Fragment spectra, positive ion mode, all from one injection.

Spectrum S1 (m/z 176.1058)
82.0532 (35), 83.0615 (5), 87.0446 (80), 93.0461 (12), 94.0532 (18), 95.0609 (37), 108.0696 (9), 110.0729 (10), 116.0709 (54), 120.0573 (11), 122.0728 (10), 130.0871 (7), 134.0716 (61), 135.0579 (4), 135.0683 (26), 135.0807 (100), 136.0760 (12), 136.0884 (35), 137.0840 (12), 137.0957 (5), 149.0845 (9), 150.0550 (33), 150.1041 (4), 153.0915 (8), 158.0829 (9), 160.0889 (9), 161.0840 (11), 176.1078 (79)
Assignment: Best ion formula, uncertain: C11H14NO+. RT 6.4 min.

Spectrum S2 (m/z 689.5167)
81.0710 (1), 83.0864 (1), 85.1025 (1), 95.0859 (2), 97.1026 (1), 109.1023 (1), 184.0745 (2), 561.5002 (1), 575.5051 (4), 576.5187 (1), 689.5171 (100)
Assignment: Small ions: 95.0859 C7H11+, 83.0864 C6H11+. Formula: undetermined. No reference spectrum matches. RT 6.3 min.

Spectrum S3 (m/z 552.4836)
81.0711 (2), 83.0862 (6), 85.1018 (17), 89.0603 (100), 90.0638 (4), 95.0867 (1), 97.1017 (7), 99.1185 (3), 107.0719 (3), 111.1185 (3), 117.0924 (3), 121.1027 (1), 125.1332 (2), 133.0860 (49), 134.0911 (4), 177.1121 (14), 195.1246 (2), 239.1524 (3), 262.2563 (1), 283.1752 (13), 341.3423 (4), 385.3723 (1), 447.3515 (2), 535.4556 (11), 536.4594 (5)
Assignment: Tentatively CCCCCCCCCCCCCCCCCCOCCOCCOCCOCCOCCOCCO or a related isomer (C30H62O7, [M+NH4]+). Likely class: Organooxygen compounds. (p = 0.64). RT 6.3 min.
Candidates for C30H62O7 [M+NH4]+, with the chance of each: CCCCCCCCCCCCCCCCCCOCCOCCOCCOCCOCCOCCO (0.64) | none of these (0.36)
Assigned peaks: 83.0862 = C6H11+ | 85.1018 = C6H13+ | 97.1017 = C7H13+ | 283.1752 = C12H27O7+

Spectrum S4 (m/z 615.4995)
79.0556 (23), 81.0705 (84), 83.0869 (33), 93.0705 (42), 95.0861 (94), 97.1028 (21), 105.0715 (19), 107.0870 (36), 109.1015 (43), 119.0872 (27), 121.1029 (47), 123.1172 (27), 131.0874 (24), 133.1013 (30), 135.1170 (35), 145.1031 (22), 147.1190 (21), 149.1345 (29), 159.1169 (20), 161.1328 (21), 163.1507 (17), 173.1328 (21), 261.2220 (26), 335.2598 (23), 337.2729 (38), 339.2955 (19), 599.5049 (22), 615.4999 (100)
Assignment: Ion C39H67O5+, likely [M+H]+ of C39H66O5; structure open. RT 6.5 min.

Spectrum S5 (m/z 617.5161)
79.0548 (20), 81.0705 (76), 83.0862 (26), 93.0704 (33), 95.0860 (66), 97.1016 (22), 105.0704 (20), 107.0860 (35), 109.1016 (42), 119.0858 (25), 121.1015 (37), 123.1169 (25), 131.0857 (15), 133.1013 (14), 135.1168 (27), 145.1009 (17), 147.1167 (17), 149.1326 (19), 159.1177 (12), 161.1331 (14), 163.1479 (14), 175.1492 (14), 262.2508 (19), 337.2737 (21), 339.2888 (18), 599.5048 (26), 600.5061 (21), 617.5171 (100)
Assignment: Best ion formula, uncertain: C39H69O5+. (p = 0.70). RT 6.4 min.
Assigned peaks: 79.0548 = C6H7+ | 81.0705 = C6H9+ | 83.0862 = C6H11+ | 93.0704 = C7H9+ | 95.0860 = C7H11+ | 97.1016 = C7H13+ | 105.0704 = C8H9+ | 107.0860 = C8H11+ | 109.1016 = C8H13+ | 119.0858 = C9H11+ | 121.1015 = C9H13+ | 123.1169 = C9H15+ | 131.0857 = C10H11+ | 133.1013 = C10H13+ | 135.1168 = C10H15+ | 145.1009 = C11H13+ | 147.1167 = C11H15+ | 149.1326 = C11H17+ | 159.1177 = C12H15+ | 161.1331 = C12H17+ | 163.1479 = C12H19+ | 175.1492 = C13H19+ | 337.2737 = C21H37O3+ | 339.2888 = C21H39O3+ | 599.5048 = C39H67O4+ | 617.5171 = C39H69O5+ (precursor)

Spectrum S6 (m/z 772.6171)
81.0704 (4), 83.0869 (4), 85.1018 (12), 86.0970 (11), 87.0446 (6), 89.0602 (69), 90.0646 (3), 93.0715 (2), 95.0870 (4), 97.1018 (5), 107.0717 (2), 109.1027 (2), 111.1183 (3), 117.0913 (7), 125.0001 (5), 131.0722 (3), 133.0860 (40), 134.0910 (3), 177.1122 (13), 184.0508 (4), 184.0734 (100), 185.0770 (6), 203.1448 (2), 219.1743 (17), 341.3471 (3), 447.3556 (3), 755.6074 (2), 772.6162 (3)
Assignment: Small ions: 133.0860 C6H13O3+, 117.0913 C6H13O2+, 97.1018 C7H13+, 89.0602 C4H9O2+, 87.0446 C4H7O2+, 86.0970 C5H12N+, 85.1018 C6H13+. Commonly read as 133.0860 (polyethylene glycol unit), 89.0602 (polyethylene glycol unit), though other structures fit. Formula: undetermined. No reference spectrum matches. RT 6.3 min.

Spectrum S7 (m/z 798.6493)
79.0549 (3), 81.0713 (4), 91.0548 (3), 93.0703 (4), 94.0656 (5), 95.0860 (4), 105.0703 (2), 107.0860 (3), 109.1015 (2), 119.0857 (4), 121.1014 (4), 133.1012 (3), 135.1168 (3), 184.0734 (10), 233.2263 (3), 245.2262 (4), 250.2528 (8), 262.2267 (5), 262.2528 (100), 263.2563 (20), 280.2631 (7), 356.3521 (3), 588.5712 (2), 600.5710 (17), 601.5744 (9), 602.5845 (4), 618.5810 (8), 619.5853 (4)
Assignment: Tentatively the lipid HexCer 40:2;O3 (C46H87NO9, [M+H]+). (p = 0.51). RT 6.4 min.
Assigned peaks: 93.0703 = C7H9+ | 94.0656 = C6H8N+ | 95.0860 = C7H11+ | 121.1014 = C9H13+ | 184.0734 = C9H12O4+• | 250.2528 = C17H32N+ | 262.2528 = C18H32N+ | 280.2631 = C18H34NO+ | 600.5710 = C40H74NO2+ | 601.5744 = C44H73+ | 618.5810 = C40H76NO3+ | 619.5853 = C44H75O+

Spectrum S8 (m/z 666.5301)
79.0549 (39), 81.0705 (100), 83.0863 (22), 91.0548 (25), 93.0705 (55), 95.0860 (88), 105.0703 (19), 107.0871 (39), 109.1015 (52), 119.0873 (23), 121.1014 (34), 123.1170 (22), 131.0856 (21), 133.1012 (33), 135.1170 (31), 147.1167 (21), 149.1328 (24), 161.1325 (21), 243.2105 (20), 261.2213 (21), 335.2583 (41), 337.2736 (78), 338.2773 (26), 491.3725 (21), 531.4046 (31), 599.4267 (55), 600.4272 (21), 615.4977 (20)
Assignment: Best ion formula, uncertain: C39H72NO7+. (p = 0.56). RT 6.3 min.
Assigned peaks: 79.0549 = C6H7+ | 81.0705 = C6H9+ | 83.0863 = C6H11+ | 91.0548 = C7H7+ | 93.0705 = C7H9+ | 95.0860 = C7H11+ | 105.0703 = C8H9+ | 109.1015 = C8H13+ | 121.1014 = C9H13+ | 123.1170 = C9H15+ | 131.0856 = C10H11+ | 133.1012 = C10H13+ | 135.1170 = C10H15+ | 147.1167 = C11H15+ | 149.1328 = C11H17+ | 161.1325 = C12H17+ | 243.2105 = C18H27+ | 261.2213 = C18H29O+ | 335.2583 = C21H35O3+ | 337.2736 = C21H37O3+ | 491.3725 = C30H51O5+

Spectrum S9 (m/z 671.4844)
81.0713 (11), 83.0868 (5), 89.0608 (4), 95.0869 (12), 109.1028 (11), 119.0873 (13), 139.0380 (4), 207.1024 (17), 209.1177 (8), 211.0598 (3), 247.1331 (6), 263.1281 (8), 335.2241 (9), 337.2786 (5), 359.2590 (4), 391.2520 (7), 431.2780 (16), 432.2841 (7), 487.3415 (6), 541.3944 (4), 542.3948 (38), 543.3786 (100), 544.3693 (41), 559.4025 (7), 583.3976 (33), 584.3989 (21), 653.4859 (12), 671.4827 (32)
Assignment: Best ion formula, uncertain: C39H68NaO7+. This scan alone may not settle the call. RT 6.3 min.

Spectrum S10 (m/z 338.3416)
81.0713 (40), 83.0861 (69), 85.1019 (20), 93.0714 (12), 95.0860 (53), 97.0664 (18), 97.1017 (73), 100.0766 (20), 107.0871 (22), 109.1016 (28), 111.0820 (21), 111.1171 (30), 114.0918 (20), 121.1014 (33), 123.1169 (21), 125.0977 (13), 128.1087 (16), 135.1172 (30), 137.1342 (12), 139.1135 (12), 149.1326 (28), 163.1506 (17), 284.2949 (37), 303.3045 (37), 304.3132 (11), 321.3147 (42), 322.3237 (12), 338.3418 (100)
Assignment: Ion C22H44NO+, likely [M+H]+ of C22H43NO; structure open. Likely class: Fatty Acyls. (p = 0.97). RT 6.2 min.
Assigned peaks: 83.0861 = C6H11+ | 85.1019 = C6H13+ | 95.0860 = C7H11+ | 97.1017 = C7H13+ | 100.0766 = C5H10NO+ | 109.1016 = C8H13+ | 111.1171 = C8H15+ | 114.0918 = C6H12NO+ | 121.1014 = C9H13+ | 123.1169 = C9H15+ | 135.1172 = C10H15+ | 149.1326 = C11H17+ | 284.2949 = C18H38NO+ | 303.3045 = C22H39+ | 321.3147 = C22H41O+ | 338.3418 = C22H44NO+ (precursor)

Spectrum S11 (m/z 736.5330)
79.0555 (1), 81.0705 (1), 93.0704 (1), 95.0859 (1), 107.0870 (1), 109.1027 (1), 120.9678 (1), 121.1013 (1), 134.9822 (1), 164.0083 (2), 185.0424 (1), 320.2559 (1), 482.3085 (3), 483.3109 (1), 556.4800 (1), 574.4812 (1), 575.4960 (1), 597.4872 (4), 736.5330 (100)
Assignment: Ion C40H75NNaO9+, likely [M+Na]+ of C40H75NO9; structure open. Likely class: Sphingolipids. This scan alone may not settle the call. (p = 0.86). RT 6.4 min.
Assigned peaks: 81.0705 = C6H9+ | 93.0704 = C7H9+ | 95.0859 = C7H11+ | 121.1013 = C9H13+ | 164.0083 = C6H5NaO4+• | 185.0424 = C6H10NaO5+ | 320.2559 = C18H35NNaO2+ | 482.3085 = C24H45NNaO7+ | 574.4812 = C34H65NNaO4+ | 736.5330 = C40H75NNaO9+ (precursor)

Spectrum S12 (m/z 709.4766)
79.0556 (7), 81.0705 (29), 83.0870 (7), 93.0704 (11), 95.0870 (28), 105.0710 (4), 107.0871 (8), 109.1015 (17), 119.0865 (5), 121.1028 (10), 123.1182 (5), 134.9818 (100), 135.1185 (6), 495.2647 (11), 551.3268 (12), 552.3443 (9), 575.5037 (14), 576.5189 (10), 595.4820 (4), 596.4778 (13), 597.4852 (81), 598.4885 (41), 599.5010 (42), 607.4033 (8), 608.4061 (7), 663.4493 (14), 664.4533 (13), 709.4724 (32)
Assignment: Ion C38H71NaO8P+, likely [M+Na]+ of C38H71O8P; structure open. (p = 0.91). RT 6.4 min.
Candidates for C38H71O8P [M+Na]+, with the chance of each: CCCCCC=CCC=CCCCCCCCC(=O)OC(COC(=O)CCCCCCCCCCCCCCC)COP(=O)(O)OC (0.30) | CCCC=CCC=CCCCCCCCC(=O)OC(COC(=O)CCCCCCCCCCCCCCCCC)COP(=O)(O)OC (0.07) | none of these (0.63)
Assigned peaks: 81.0705 = C6H9+ | 93.0704 = C7H9+ | 109.1015 = C8H13+ | 119.0865 = C9H11+ | 134.9818 = CH5NaO4P+ | 599.5010 = C37H68NaO4+ | 709.4724 = C38H71NaO8P+ (precursor)

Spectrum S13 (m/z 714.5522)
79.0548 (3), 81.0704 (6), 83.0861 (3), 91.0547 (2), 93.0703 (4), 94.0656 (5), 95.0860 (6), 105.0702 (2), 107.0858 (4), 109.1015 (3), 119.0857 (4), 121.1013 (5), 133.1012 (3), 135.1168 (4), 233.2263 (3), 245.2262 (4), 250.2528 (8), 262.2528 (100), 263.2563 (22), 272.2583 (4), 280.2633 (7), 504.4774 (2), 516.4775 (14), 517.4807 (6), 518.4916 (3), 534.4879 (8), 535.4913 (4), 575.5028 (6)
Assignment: Tentatively the lipid HexCer 34:2;O3 (C40H75NO9, [M+H]+). (p = 0.51). RT 6.4 min.
Assigned peaks: 81.0704 = C6H9+ | 93.0703 = C7H9+ | 94.0656 = C6H8N+ | 95.0860 = C7H11+ | 121.1013 = C9H13+ | 245.2262 = C18H29+ | 250.2528 = C17H32N+ | 262.2528 = C18H32N+ | 272.2583 = C16H34NO2+ | 280.2633 = C18H34NO+ | 516.4775 = C34H62NO2+ | 534.4879 = C34H64NO3+ | 575.5028 = C37H67O4+

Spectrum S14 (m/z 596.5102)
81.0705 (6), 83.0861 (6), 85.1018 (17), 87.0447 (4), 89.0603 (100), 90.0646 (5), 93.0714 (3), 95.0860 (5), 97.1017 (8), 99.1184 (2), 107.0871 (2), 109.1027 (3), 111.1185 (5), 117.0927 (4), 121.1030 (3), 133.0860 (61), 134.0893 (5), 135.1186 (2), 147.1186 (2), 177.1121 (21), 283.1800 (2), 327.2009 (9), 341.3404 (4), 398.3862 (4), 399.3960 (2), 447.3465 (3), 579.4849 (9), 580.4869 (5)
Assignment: Tentatively CCCCCCCCCCCCCCCCCCOCCOCCOCCOCCOCCOCCOCCO or a related isomer (C32H66O8, [M+NH4]+). (p = 0.56). RT 6.3 min.
Candidates for C32H66O8 [M+NH4]+, with the chance of each: CCCCCCCCCCCCCCCCCCOCCOCCOCCOCCOCCOCCOCCO (0.56) | none of these (0.44)
Assigned peaks: 81.0705 = C6H9+ | 83.0861 = C6H11+ | 85.1018 = C6H13+ | 95.0860 = C7H11+ | 97.1017 = C7H13+ | 327.2009 = C14H31O8+ | 579.4849 = C32H67O8+

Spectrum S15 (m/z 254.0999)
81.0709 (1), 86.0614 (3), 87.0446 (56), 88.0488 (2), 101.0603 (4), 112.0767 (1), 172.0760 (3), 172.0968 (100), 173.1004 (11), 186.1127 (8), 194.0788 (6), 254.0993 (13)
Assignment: Tentatively 2-[acetyl(2-acetyloxyethyl)amino]ethyl acetate, CC(=O)OCCN(CCOC(C)=O)C(C)=O (C10H17NO5, [M+Na]+). (p = 0.65). RT 6.4 min.
Candidates for C10H17NO5 [M+Na]+, with the chance of each: 2-[acetyl(2-acetyloxyethyl)amino]ethyl acetate, CC(=O)OCCN(CCOC(C)=O)C(C)=O (0.65) | none of these (0.35)
Assigned peaks: 87.0446 = C4H7O2+ | 101.0603 = C5H9O2+ | 172.0968 = C8H14NO3+ | 186.1127 = C9H16NO3+ | 194.0788 = C8H13NNaO3+ | 254.0993 = C10H17NNaO5+ (precursor)

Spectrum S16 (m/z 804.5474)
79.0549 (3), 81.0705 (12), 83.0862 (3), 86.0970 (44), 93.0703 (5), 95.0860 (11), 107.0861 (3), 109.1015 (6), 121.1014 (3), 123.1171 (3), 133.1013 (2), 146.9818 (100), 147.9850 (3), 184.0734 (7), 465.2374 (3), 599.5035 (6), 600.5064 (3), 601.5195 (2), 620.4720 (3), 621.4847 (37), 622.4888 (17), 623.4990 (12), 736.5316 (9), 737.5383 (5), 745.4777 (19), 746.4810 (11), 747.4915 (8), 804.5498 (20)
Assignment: Tentatively the lipid PC 36:4 (C44H80NO8P, [M+Na]+). (p = 0.59). RT 6.3 min.
Assigned peaks: 81.0705 = C6H9+ | 86.0970 = C5H12N+ | 93.0703 = C7H9+ | 95.0860 = C7H11+ | 109.1015 = C8H13+ | 146.9818 = C2H5NaO4P+ | 736.5316 = C42H75NO7P+ | 745.4777 = C41H71NaO8P+ | 804.5498 = C44H80NNaO8P+ (precursor)

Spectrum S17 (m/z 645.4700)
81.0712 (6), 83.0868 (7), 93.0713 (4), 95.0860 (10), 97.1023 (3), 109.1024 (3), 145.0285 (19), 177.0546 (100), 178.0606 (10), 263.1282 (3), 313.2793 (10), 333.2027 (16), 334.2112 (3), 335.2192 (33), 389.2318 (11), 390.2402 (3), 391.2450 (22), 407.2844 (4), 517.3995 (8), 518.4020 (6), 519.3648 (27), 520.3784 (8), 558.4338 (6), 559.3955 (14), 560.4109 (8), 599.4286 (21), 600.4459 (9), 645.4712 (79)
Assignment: Best ion formula, uncertain: C39H65O7+. This scan alone may not settle the call. (p = 0.84). RT 6.4 min.
Candidates, with the chance of each: COc1cc(C=CC(=O)OCCCCCCCCCCCCCCCCCCCCCCCCCC(=O)OCC(O)CO)ccc1O as [M+H-H2O]+ (0.20) | COc1cc(C=CC(=O)OCC2COC(=O)CCCCCCCCCCCCCCCCCCCCCCCCCO2)ccc1O as [M+H]+ (in silico) (0.08) | none of these (0.72)
Assigned peaks: 95.0860 = C7H11+ | 145.0285 = C9H5O2+ | 177.0546 = C10H9O3+ | 389.2318 = C23H33O5+ | 645.4712 = C39H65O7+ (precursor)

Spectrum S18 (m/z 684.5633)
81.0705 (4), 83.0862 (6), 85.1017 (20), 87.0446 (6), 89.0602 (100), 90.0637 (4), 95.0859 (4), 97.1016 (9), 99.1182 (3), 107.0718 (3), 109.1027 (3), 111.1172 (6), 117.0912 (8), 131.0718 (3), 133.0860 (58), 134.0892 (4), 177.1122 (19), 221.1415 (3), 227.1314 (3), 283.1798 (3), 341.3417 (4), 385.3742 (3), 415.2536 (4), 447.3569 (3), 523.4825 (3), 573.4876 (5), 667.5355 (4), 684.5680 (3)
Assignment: [M+NH4]+ of C36H74O10; probably CCCCCCCCCCCCCCCCCCOCCOCCOCCOCCOCCOCCOCCOCCOCCO or a near isomer. (p = 0.71). RT 6.3 min.
Candidates for C36H74O10 [M+NH4]+, with the chance of each: CCCCCCCCCCCCCCCCCCOCCOCCOCCOCCOCCOCCOCCOCCOCCO (0.71) | none of these (0.29)
Assigned peaks: 83.0862 = C6H11+ | 85.1017 = C6H13+ | 87.0446 = C4H7O2+ | 95.0859 = C7H11+ | 97.1016 = C7H13+ | 111.1172 = C8H15+ | 117.0912 = C6H13O2+ | 684.5680 = C36H78NO10+ (precursor)

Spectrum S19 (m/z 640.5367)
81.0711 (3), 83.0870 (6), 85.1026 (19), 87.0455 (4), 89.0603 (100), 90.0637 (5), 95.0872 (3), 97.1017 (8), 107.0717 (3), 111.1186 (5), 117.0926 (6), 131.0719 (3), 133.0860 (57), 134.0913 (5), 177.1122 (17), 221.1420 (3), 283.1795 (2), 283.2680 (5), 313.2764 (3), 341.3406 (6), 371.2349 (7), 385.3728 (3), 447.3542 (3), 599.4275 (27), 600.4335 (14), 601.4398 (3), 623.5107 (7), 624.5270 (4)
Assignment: Tentatively CCCCCCCCCCCCCCCCCCOCCOCCOCCOCCOCCOCCOCCOCCO or a related isomer (C34H70O9, [M+NH4]+). This scan alone may not settle the call. (p = 0.61). RT 6.3 min.
Candidates for C34H70O9 [M+NH4]+, with the chance of each: CCCCCCCCCCCCCCCCCCOCCOCCOCCOCCOCCOCCOCCOCCO (0.61) | none of these (0.39)
Assigned peaks: 97.1017 = C7H13+ | 623.5107 = C34H71O9+

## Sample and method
Sample origin: Zea mays
Acquired on: Q-Exactive
Health: infected
Method: Q-Exactive LC-MS/MS
Study: 3D-Maize I
